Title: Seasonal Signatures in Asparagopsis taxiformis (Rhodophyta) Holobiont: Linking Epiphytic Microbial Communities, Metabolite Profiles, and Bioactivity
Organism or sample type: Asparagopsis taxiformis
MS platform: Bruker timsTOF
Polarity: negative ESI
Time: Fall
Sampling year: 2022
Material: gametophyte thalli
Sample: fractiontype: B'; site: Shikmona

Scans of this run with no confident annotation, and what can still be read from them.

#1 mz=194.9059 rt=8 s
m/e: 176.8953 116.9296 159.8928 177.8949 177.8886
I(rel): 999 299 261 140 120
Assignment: Reads as inorganic or metal-containing ion. Estimated probability 0.80.

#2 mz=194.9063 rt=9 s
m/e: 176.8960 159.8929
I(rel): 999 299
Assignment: Reads as inorganic or metal-containing ion. Estimated probability 0.80.

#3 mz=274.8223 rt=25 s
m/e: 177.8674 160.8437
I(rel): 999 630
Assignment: Reads as inorganic or metal-containing ion. This scan alone may not settle the call. Estimated probability 0.78.

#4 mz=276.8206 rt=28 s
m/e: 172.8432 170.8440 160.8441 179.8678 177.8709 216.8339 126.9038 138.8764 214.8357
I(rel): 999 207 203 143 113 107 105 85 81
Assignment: Reads as inorganic or metal-containing ion. Estimated probability 0.80.

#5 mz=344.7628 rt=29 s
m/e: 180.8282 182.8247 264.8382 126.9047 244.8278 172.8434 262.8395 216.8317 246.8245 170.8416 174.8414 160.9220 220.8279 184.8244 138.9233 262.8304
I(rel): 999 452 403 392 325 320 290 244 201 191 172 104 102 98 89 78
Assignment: Reads as inorganic or metal-containing ion. Estimated probability 0.80.

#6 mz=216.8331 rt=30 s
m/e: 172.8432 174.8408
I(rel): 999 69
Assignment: Losses from the precursor: CO2 to 172.8432. Best ion formula, uncertain: C2HBr2O2-. The selected precursor is its M+2 isotope peak.

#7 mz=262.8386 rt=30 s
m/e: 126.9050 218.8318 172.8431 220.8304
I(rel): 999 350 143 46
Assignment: Reads as inorganic or metal-containing ion. Estimated probability 0.80.

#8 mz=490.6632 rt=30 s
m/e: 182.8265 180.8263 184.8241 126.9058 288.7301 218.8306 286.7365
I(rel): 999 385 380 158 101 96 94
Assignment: Reads as inorganic or metal-containing ion. Estimated probability 0.80.
